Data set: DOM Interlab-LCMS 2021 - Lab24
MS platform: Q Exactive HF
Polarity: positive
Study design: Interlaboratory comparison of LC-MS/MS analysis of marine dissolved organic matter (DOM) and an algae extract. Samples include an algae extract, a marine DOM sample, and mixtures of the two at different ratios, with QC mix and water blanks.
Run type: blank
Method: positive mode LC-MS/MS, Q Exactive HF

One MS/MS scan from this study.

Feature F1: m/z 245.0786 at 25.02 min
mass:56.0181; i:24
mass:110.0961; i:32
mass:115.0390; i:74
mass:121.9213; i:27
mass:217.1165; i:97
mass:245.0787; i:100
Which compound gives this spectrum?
Composition C12H14NaO4+; not identified further. This ion alone may not settle the call.
